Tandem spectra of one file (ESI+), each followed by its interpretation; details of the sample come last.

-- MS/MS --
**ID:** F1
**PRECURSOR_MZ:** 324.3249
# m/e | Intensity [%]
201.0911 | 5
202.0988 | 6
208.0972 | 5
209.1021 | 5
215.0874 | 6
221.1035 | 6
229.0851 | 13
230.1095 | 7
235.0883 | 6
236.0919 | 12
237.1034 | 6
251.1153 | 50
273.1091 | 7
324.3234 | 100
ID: Tentative composition C21H42NO+. A better scan would help confirm this. tR 8.5 min.

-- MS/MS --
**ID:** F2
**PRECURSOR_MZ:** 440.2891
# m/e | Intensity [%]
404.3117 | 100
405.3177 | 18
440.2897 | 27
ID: Neutral losses: HCl to 404.3117. Likely formula C23H44ClNO3 ([M+Na]+, ion C23H44ClNNaO3+). Confidence 0.78. tR 7.7 min.
Ranked candidates for C23H44ClNO3 [M+Na]+: Columbamide H, CCCCCCCCC(Cl)CCCCC=CCCC(=O)N(C)C(CO)COC 0.26; methyl 3-chloro-2-hydroxyiminodocosanoate, CCCCCCCCCCCCCCCCCCCC(Cl)C(=NO)C(=O)OC 0.04; none of these 0.70

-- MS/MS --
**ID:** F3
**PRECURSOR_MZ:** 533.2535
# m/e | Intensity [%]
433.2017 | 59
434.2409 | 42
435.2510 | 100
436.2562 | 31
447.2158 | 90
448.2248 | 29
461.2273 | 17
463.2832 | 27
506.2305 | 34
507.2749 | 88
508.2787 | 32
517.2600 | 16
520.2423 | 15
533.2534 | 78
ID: Likely formula C33H32N4O3 ([M+H]+, ion C33H33N4O3+). Class: Tetrapyrroles and derivatives. A better scan would help confirm this. Confidence 0.72. tR 8.3 min.

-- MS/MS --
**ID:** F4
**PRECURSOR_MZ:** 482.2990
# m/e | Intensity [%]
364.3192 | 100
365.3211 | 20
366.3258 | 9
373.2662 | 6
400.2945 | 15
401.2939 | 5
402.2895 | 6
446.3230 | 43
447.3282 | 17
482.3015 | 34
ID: Neutral losses: HCl to 446.3230. Fragments: 446.3230 C25H45NNaO4+, 402.2895 C24H42ClNNa+. Likely formula C25H46ClNO4 ([M+Na]+, ion C25H46ClNNaO4+). Confidence 0.78. tR 8.5 min.
Ranked candidates for C25H46ClNO4 [M+Na]+: CCCCCCCCC(Cl)CCCCC=CCCC(=O)N(C)C(COC)COC(C)=O (in silico) 0.16; CCCCCCC(Cl)CCCCCCC=CCCC(=O)N(C)C(COC)COC(C)=O (in silico) 0.03; none of these 0.81

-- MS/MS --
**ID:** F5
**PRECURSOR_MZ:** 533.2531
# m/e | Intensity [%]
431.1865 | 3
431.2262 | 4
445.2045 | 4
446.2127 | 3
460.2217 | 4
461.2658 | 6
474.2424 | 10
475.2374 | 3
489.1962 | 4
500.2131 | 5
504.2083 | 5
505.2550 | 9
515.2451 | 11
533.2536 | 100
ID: Tentative composition C33H33N4O3+. A better scan would help confirm this. tR 8.3 min.

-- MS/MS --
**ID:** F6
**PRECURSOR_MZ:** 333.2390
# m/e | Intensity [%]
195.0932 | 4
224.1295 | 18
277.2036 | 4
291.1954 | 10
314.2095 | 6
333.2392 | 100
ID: Tentative composition C19H34NaO3+. tR 7.5 min.

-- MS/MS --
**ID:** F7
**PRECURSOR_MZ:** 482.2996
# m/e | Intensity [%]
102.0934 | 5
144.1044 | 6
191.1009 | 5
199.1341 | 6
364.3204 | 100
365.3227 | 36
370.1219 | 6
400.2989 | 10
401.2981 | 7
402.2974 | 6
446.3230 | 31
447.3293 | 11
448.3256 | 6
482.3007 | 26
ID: Neutral losses: HCl to 446.3230. Fragments: 446.3230 C25H45NNaO4+, 402.2974 C23H41NNaO3+, 364.3204 C23H42NO2+. Likely formula C25H46ClNO4 ([M+Na]+, ion C25H46ClNNaO4+). Confidence 0.77. tR 8.5 min.
Ranked candidates for C25H46ClNO4 [M+Na]+: CCCCCCCCC(Cl)CCCCC=CCCC(=O)N(C)C(COC)COC(C)=O (in silico) 0.16; CCCCCCC(Cl)CCCCCCC=CCCC(=O)N(C)C(COC)COC(C)=O (in silico) 0.03; none of these 0.81

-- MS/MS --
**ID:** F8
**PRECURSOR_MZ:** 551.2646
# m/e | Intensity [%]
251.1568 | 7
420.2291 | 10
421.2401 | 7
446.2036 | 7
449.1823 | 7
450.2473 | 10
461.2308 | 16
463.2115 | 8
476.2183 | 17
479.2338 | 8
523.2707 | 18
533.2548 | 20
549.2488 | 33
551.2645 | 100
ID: Neutral losses: H2O to 533.2548, CO to 523.2707. No formula scored well. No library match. tR 7.3 min.

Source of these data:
Source: Alcyonacea (coral)
Instrument: maXis 4G
Preparation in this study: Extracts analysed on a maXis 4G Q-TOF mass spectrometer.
Study design: Extracts of coral samples and some cyanobacterial collections were profiled by LC-MS/MS for a GNPS molecular networking survey.
This injection: material: coral extract; method: maXis 4G, LC-MS/MS
Project: SIO coral
